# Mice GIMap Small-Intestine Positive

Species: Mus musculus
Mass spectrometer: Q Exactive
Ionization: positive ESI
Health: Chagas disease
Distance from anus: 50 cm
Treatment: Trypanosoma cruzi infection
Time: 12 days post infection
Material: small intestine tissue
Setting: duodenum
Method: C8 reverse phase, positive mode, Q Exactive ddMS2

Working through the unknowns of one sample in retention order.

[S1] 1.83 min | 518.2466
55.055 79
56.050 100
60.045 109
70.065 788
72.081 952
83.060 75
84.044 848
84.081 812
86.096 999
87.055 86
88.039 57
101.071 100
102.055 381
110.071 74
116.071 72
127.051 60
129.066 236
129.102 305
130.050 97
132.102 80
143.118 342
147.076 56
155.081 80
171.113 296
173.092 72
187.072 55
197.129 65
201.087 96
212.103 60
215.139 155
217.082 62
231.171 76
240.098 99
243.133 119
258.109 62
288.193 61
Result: Ion formula probably C21H36N5O10+. This scan alone may not settle the call.
Peak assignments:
288.193: C13H26N3O4+
258.109: C10H16N3O5+
243.133: C11H19N2O4+
240.098: C10H14N3O4+
231.171: C11H23N2O3+
217.082: C8H13N2O5+
215.139: C10H19N2O3+
212.103: C9H14N3O3+
201.087: C8H13N2O4+
197.129: C10H17N2O2+
187.072: C7H11N2O4+
173.092: C7H13N2O3+
171.113: C8H15N2O2+
155.081: C7H11N2O2+
147.076: C5H11N2O3+
143.118: C7H15N2O+
132.102: C6H14NO2+
130.050: C5H8NO3+
129.102: C6H13N2O+
129.066: C5H9N2O2+
127.051: C5H7N2O2+
116.071: C5H10NO2+
110.071: C5H8N3+
102.055: C4H8NO2+
101.071: C4H9N2O+
88.039: C3H6NO2+
87.055: C3H7N2O+
86.096: C5H12N+
84.081: C5H10N+
84.044: C4H6NO+
83.060: C4H7N2+
72.081: C4H10N+
70.065: C4H8N+
60.045: C2H6NO+
56.050: C3H6N+
55.055: C4H7+

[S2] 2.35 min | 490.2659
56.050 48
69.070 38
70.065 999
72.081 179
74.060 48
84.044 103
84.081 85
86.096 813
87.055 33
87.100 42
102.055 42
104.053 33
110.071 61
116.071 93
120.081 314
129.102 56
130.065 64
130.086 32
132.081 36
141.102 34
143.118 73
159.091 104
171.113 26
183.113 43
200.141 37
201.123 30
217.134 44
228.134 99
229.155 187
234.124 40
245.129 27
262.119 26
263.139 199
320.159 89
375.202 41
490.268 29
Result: Ion formula probably C24H36N5O6+. The call may need more than this one scan.
Structure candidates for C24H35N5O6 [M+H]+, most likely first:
CC(C)C(NC(=O)C(Cc1ccccc1)NC(=O)C1CCCN1)C(=O)NC(CCC(N)=O)C(=O)O (in silico) 12%
not listed 88%
Peak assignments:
490.268: C24H36N5O6+ (precursor)
375.202: C19H27N4O4+
320.159: C16H22N3O4+
263.139: C14H19N2O3+
229.155: C11H21N2O3+
228.134: C10H18N3O3+
217.134: C13H17N2O+
183.113: C9H15N2O2+
159.091: C10H11N2+
143.118: C7H15N2O+
130.065: C9H8N+
129.102: C6H13N2O+
120.081: C8H10N+
116.071: C5H10NO2+
110.071: C5H8N3+
102.055: C4H8NO2+
86.096: C5H12N+
84.081: C5H10N+
84.044: C4H6NO+
74.060: C3H8NO+
72.081: C4H10N+
70.065: C4H8N+
56.050: C3H6N+

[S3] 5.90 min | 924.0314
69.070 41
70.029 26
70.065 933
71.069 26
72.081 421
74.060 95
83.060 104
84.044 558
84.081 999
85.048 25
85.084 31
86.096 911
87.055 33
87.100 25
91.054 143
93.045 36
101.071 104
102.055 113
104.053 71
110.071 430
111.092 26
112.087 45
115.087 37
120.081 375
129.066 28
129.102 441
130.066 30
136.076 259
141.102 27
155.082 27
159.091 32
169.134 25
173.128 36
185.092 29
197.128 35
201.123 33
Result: Small ions: 136.076 C8H10NO+, 129.102 C6H13N2O+, 120.081 C8H10N+, 110.071 C5H8N3+, 102.055 C4H8NO2+, 101.071 C4H9N2O+, 91.054 C7H7+, 86.096 C5H12N+, 84.081 C5H10N+, 84.044 C4H6NO+, 83.060 C4H7N2+, 74.060 C3H8NO+, 72.081 C4H10N+, 70.065 C4H8N+. Commonly read as 136.076 (tyrosine immonium), 120.081 (phenylalanine immonium), 110.071 (histidine immonium), though other structures fit. No formula scored well. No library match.

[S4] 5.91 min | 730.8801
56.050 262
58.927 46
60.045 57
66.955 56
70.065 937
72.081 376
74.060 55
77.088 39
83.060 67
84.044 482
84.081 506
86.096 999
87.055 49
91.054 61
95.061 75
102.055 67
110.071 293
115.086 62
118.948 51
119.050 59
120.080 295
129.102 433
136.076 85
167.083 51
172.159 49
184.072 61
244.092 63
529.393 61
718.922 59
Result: Small ions: 136.076 C8H10NO+, 129.102 C6H13N2O+, 120.080 C8H10N+, 115.086 C5H11N2O+, 110.071 C5H8N3+, 102.055 C4H8NO2+, 95.061 C5H7N2+, 91.054 C7H7+, 86.096 C5H12N+, 84.081 C5H10N+, 84.044 C4H6NO+, 83.060 C4H7N2+, 74.060 C3H8NO+, 72.081 C4H10N+, 70.065 C4H8N+, 60.045 C2H6NO+, 56.050 C3H6N+. Commonly read as 120.080 (phenylalanine immonium), 110.071 (histidine immonium), 84.081 (lysine or pipecolate immonium), though other structures fit. No formula scored well. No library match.

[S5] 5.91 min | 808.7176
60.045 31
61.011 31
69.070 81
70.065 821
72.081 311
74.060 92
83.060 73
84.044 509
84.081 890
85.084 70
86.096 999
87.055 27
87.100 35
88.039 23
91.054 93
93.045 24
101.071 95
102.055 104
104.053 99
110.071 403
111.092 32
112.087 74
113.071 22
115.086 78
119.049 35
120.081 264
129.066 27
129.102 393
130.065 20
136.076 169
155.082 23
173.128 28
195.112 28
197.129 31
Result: Small ions: 136.076 C8H10NO+, 129.102 C6H13N2O+, 120.081 C8H10N+, 115.086 C5H11N2O+, 112.087 C5H10N3+, 110.071 C5H8N3+, 102.055 C4H8NO2+, 101.071 C4H9N2O+, 91.054 C7H7+, 86.096 C5H12N+, 84.081 C5H10N+, 84.044 C4H6NO+, 83.060 C4H7N2+, 74.060 C3H8NO+, 72.081 C4H10N+, 70.065 C4H8N+, 69.070 C5H9+. Commonly read as 136.076 (tyrosine immonium), 120.081 (phenylalanine immonium), 110.071 (histidine immonium), though other structures fit. No formula scored well. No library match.

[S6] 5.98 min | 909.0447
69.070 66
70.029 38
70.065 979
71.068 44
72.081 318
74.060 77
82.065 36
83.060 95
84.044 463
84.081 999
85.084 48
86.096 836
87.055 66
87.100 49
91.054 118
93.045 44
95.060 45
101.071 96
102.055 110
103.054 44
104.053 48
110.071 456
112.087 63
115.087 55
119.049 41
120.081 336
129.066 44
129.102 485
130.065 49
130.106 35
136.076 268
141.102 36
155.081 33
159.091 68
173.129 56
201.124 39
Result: Small ions: 173.129 C8H17N2O2+, 159.091 C10H11N2+, 136.076 C8H10NO+, 129.102 C6H13N2O+, 120.081 C8H10N+, 115.087 C5H11N2O+, 112.087 C5H10N3+, 110.071 C5H8N3+, 102.055 C4H8NO2+, 101.071 C4H9N2O+, 91.054 C7H7+, 87.055 C3H7N2O+, 86.096 C5H12N+, 84.081 C5H10N+, 84.044 C4H6NO+, 83.060 C4H7N2+, 74.060 C3H8NO+, 72.081 C4H10N+, 70.065 C4H8N+, 69.070 C5H9+. Commonly read as 136.076 (tyrosine immonium), 120.081 (phenylalanine immonium), 110.071 (histidine immonium), though other structures fit. No formula scored well. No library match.

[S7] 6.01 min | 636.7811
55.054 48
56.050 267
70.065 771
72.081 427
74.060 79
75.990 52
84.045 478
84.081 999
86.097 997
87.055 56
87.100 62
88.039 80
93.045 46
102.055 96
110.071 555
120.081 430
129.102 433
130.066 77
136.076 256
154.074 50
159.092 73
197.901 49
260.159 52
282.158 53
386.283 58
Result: Small ions: 159.092 C10H11N2+, 136.076 C8H10NO+, 129.102 C6H13N2O+, 120.081 C8H10N+, 110.071 C5H8N3+, 102.055 C4H8NO2+, 88.039 C3H6NO2+, 87.055 C3H7N2O+, 86.097 C5H12N+, 84.081 C5H10N+, 84.045 C4H6NO+, 74.060 C3H8NO+, 72.081 C4H10N+, 70.065 C4H8N+, 56.050 C3H6N+. Commonly read as 136.076 (tyrosine immonium), 120.081 (phenylalanine immonium), 110.071 (histidine immonium), though other structures fit. No formula scored well. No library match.

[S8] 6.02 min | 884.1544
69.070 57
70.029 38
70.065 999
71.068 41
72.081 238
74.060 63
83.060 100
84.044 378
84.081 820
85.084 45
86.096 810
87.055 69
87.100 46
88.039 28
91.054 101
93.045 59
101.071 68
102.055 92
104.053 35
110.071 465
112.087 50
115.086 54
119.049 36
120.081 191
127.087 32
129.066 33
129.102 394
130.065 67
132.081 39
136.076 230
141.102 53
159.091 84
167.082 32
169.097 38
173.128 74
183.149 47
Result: Small ions: 173.128 C8H17N2O2+, 159.091 C10H11N2+, 141.102 C7H13N2O+, 136.076 C8H10NO+, 130.065 C9H8N+, 129.102 C6H13N2O+, 120.081 C8H10N+, 115.086 C5H11N2O+, 110.071 C5H8N3+, 102.055 C4H8NO2+, 101.071 C4H9N2O+, 93.045 C5H5N2+, 91.054 C7H7+, 87.055 C3H7N2O+, 86.096 C5H12N+, 84.081 C5H10N+, 84.044 C4H6NO+, 83.060 C4H7N2+, 74.060 C3H8NO+, 72.081 C4H10N+, 70.065 C4H8N+, 69.070 C5H9+. Commonly read as 136.076 (tyrosine immonium), 120.081 (phenylalanine immonium), 110.071 (histidine immonium), though other structures fit. No formula scored well. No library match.

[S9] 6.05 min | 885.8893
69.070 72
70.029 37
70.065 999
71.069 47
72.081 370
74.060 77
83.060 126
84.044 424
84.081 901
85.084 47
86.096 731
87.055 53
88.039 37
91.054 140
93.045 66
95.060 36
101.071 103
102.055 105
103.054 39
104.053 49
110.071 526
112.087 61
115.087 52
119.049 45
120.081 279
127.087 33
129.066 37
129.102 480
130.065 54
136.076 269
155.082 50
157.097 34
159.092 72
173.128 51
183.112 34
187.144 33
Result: Small ions: 173.128 C8H17N2O2+, 159.092 C10H11N2+, 155.082 C7H11N2O2+, 136.076 C8H10NO+, 130.065 C9H8N+, 129.102 C6H13N2O+, 120.081 C8H10N+, 115.087 C5H11N2O+, 112.087 C5H10N3+, 110.071 C5H8N3+, 102.055 C4H8NO2+, 101.071 C4H9N2O+, 93.045 C5H5N2+, 91.054 C7H7+, 87.055 C3H7N2O+, 86.096 C5H12N+, 84.081 C5H10N+, 84.044 C4H6NO+, 83.060 C4H7N2+, 74.060 C3H8NO+, 72.081 C4H10N+, 70.065 C4H8N+, 69.070 C5H9+. Commonly read as 136.076 (tyrosine immonium), 120.081 (phenylalanine immonium), 110.071 (histidine immonium), though other structures fit. No formula scored well. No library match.

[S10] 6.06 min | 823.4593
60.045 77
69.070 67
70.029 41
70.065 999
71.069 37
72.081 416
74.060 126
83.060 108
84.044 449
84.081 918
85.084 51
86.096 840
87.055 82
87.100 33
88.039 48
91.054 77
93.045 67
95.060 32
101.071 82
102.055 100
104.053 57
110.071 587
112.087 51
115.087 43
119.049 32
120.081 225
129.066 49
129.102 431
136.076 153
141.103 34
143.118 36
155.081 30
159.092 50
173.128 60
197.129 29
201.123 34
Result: Small ions: 136.076 C8H10NO+, 129.102 C6H13N2O+, 120.081 C8H10N+, 112.087 C5H10N3+, 110.071 C5H8N3+, 102.055 C4H8NO2+, 101.071 C4H9N2O+, 93.045 C5H5N2+, 91.054 C7H7+, 87.055 C3H7N2O+, 86.096 C5H12N+, 84.081 C5H10N+, 84.044 C4H6NO+, 83.060 C4H7N2+, 74.060 C3H8NO+, 72.081 C4H10N+, 70.065 C4H8N+, 69.070 C5H9+, 60.045 C2H6NO+. Commonly read as 136.076 (tyrosine immonium), 120.081 (phenylalanine immonium), 110.071 (histidine immonium), though other structures fit. No formula scored well. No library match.

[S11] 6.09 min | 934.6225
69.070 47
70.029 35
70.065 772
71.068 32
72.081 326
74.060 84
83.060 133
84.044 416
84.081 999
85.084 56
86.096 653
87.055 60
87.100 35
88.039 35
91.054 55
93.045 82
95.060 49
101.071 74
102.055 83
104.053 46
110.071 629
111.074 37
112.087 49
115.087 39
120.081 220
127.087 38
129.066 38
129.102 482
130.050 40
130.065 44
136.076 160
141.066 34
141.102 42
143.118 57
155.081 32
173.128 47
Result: Small ions: 143.118 C7H15N2O+, 136.076 C8H10NO+, 129.102 C6H13N2O+, 120.081 C8H10N+, 110.071 C5H8N3+, 102.055 C4H8NO2+, 101.071 C4H9N2O+, 93.045 C5H5N2+, 91.054 C7H7+, 87.055 C3H7N2O+, 86.096 C5H12N+, 84.081 C5H10N+, 84.044 C4H6NO+, 83.060 C4H7N2+, 74.060 C3H8NO+, 72.081 C4H10N+, 70.065 C4H8N+. Commonly read as 136.076 (tyrosine immonium), 120.081 (phenylalanine immonium), 110.071 (histidine immonium), though other structures fit. No formula scored well. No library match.

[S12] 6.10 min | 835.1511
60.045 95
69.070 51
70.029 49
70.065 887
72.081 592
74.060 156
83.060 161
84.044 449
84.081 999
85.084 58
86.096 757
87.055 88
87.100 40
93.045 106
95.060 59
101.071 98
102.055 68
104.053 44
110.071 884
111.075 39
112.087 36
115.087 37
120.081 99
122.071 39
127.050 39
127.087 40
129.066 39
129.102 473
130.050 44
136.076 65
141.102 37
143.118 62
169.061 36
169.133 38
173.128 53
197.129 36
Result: Small ions: 173.128 C8H17N2O2+, 143.118 C7H15N2O+, 136.076 C8H10NO+, 129.102 C6H13N2O+, 120.081 C8H10N+, 110.071 C5H8N3+, 102.055 C4H8NO2+, 101.071 C4H9N2O+, 95.060 C5H7N2+, 93.045 C5H5N2+, 87.055 C3H7N2O+, 86.096 C5H12N+, 84.081 C5H10N+, 84.044 C4H6NO+, 83.060 C4H7N2+, 74.060 C3H8NO+, 72.081 C4H10N+, 70.065 C4H8N+, 69.070 C5H9+, 60.045 C2H6NO+. Commonly read as 110.071 (histidine immonium), 86.096 (leucine or isoleucine immonium), 84.081 (lysine or pipecolate immonium), though other structures fit. No formula scored well. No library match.

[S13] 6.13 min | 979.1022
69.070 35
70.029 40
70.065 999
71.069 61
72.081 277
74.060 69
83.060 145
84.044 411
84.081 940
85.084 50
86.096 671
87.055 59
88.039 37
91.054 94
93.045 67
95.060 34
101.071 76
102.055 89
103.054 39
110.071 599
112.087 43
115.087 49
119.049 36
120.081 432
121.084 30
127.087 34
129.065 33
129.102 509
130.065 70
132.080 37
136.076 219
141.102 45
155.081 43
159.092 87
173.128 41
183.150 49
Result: Small ions: 159.092 C10H11N2+, 136.076 C8H10NO+, 130.065 C9H8N+, 129.102 C6H13N2O+, 120.081 C8H10N+, 110.071 C5H8N3+, 102.055 C4H8NO2+, 101.071 C4H9N2O+, 93.045 C5H5N2+, 91.054 C7H7+, 87.055 C3H7N2O+, 86.096 C5H12N+, 84.081 C5H10N+, 84.044 C4H6NO+, 83.060 C4H7N2+, 74.060 C3H8NO+, 72.081 C4H10N+, 70.065 C4H8N+. Commonly read as 136.076 (tyrosine immonium), 120.081 (phenylalanine immonium), 110.071 (histidine immonium), though other structures fit. No formula scored well. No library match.

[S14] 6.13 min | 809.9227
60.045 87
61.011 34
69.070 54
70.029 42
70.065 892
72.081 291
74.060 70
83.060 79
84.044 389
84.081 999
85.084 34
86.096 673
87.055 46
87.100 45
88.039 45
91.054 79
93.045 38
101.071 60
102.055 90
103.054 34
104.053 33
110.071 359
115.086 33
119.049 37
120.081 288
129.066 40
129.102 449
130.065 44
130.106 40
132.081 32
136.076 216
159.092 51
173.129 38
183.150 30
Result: Small ions: 159.092 C10H11N2+, 136.076 C8H10NO+, 129.102 C6H13N2O+, 120.081 C8H10N+, 110.071 C5H8N3+, 102.055 C4H8NO2+, 101.071 C4H9N2O+, 91.054 C7H7+, 86.096 C5H12N+, 84.081 C5H10N+, 84.044 C4H6NO+, 83.060 C4H7N2+, 74.060 C3H8NO+, 72.081 C4H10N+, 70.065 C4H8N+, 69.070 C5H9+, 60.045 C2H6NO+. Commonly read as 136.076 (tyrosine immonium), 120.081 (phenylalanine immonium), 110.071 (histidine immonium), though other structures fit. No formula scored well. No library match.

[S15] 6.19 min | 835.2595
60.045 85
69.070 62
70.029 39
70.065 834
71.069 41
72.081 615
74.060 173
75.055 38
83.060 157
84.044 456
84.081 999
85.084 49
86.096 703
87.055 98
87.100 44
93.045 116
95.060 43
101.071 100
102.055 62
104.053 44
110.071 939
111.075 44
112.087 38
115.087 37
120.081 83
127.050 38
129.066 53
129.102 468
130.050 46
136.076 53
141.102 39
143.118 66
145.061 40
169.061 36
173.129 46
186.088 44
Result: Small ions: 143.118 C7H15N2O+, 136.076 C8H10NO+, 129.102 C6H13N2O+, 129.066 C5H9N2O2+, 120.081 C8H10N+, 110.071 C5H8N3+, 102.055 C4H8NO2+, 101.071 C4H9N2O+, 93.045 C5H5N2+, 87.055 C3H7N2O+, 86.096 C5H12N+, 84.081 C5H10N+, 84.044 C4H6NO+, 83.060 C4H7N2+, 74.060 C3H8NO+, 72.081 C4H10N+, 70.065 C4H8N+, 69.070 C5H9+, 60.045 C2H6NO+. Commonly read as 110.071 (histidine immonium), 86.096 (leucine or isoleucine immonium), 84.081 (lysine or pipecolate immonium), though other structures fit. No formula scored well. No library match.

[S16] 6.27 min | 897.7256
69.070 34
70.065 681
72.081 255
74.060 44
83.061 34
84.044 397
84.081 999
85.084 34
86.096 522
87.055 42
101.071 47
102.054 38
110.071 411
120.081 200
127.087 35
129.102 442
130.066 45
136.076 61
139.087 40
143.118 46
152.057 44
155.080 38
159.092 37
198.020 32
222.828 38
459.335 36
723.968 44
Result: Small ions: 136.076 C8H10NO+, 129.102 C6H13N2O+, 120.081 C8H10N+, 110.071 C5H8N3+, 86.096 C5H12N+, 84.081 C5H10N+, 84.044 C4H6NO+, 72.081 C4H10N+, 70.065 C4H8N+. Commonly read as 120.081 (phenylalanine immonium), 110.071 (histidine immonium), 86.096 (leucine or isoleucine immonium), though other structures fit. No formula scored well. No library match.

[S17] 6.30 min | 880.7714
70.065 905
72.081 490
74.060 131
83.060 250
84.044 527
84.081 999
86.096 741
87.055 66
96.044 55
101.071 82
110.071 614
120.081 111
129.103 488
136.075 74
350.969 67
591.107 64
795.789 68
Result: Small ions: 136.075 C8H10NO+, 129.103 C6H13N2O+, 120.081 C8H10N+, 110.071 C5H8N3+, 101.071 C4H9N2O+, 96.044 C5H6NO+, 87.055 C3H7N2O+, 86.096 C5H12N+, 84.081 C5H10N+, 84.044 C4H6NO+, 83.060 C4H7N2+, 74.060 C3H8NO+, 72.081 C4H10N+, 70.065 C4H8N+. Commonly read as 110.071 (histidine immonium), 86.096 (leucine or isoleucine immonium), 84.081 (lysine or pipecolate immonium), though other structures fit. No formula scored well. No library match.
